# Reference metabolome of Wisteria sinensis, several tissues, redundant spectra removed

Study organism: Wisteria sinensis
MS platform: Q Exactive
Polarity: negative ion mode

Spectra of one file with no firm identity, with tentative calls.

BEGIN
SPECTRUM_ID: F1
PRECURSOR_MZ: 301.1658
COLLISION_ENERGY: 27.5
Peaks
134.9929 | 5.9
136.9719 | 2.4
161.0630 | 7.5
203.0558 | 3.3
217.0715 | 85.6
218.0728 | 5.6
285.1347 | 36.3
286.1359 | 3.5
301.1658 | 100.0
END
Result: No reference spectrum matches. Ranked ion formulas (unconfirmed): C15H25O6- (52% of fragment height). If right, neutral C15H26O6, [M-H]-. If C15H25O6-: fragment formulas: 285.1347 C14H21O6-, 217.0715 C9H13O6-, 134.9929 C3H3O6-.

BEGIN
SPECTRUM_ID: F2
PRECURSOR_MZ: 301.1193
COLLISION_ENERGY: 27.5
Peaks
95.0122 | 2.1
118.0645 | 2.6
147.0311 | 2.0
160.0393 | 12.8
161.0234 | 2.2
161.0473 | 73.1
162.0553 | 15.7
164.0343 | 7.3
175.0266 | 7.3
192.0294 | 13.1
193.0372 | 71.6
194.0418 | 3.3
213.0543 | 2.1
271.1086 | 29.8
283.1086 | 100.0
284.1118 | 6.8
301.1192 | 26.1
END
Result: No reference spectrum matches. No confident formula. Neutral losses: H2O to 283.1086, CH2O to 271.1086.

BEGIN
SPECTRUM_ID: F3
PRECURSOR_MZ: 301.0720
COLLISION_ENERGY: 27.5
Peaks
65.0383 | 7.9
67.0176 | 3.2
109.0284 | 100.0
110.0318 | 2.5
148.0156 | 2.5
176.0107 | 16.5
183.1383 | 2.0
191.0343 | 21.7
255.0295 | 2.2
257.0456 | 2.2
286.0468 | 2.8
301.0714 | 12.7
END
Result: Ion formula C16H13O6-; adduct and structure open.

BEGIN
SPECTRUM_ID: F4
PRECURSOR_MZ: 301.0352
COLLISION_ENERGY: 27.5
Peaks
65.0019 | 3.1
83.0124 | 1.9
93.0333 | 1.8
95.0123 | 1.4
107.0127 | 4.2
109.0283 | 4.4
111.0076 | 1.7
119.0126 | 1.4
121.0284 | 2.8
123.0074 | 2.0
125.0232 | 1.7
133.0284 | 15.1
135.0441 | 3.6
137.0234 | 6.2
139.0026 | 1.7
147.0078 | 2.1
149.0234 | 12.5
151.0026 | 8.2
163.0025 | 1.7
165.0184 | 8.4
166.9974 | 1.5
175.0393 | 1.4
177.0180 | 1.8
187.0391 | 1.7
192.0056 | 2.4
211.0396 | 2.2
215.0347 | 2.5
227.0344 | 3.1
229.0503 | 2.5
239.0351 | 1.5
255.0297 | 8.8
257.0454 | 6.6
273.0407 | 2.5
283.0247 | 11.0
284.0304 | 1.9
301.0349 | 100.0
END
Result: Ion formula C15H9O7-; adduct and structure open.

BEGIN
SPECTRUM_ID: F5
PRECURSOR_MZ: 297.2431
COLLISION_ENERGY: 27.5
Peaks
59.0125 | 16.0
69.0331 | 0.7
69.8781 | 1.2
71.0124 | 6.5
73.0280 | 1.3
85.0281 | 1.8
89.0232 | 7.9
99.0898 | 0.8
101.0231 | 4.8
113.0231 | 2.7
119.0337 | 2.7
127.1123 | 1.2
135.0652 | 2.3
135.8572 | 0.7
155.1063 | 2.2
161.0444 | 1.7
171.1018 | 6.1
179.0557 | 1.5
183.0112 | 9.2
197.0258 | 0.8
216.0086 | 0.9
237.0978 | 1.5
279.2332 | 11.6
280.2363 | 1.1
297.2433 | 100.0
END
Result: C18H33O3-; most likely C18H34O3 as [M-H]-. No structure assigned.

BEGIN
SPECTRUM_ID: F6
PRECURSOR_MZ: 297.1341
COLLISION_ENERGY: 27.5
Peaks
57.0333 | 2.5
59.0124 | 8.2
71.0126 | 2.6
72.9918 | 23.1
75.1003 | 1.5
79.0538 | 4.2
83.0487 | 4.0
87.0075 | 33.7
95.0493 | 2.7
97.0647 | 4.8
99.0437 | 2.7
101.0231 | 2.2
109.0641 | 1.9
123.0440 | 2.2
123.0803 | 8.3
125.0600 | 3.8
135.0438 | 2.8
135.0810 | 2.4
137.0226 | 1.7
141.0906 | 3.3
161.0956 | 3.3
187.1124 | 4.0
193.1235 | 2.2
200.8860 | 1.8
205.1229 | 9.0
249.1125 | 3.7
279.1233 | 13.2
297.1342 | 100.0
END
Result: Ion formula C15H21O6-; adduct and structure open.

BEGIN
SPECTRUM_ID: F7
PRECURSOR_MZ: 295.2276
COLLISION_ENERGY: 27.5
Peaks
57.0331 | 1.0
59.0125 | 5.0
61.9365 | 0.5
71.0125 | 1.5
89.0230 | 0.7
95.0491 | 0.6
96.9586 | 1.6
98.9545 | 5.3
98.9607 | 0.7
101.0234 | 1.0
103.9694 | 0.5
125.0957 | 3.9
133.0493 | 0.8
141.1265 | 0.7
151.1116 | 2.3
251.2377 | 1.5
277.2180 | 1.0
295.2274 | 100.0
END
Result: Ion formula C18H31O3-; adduct and structure open.

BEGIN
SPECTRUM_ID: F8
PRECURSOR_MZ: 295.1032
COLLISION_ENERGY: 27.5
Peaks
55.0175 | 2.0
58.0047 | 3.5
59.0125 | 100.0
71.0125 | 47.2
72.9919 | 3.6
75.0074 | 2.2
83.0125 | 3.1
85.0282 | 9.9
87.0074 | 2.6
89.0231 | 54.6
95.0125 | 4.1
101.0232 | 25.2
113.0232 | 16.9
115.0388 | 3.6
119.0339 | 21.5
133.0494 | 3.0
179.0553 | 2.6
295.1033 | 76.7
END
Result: Ion formula probably C11H19O9-. The call may need more than this one scan.
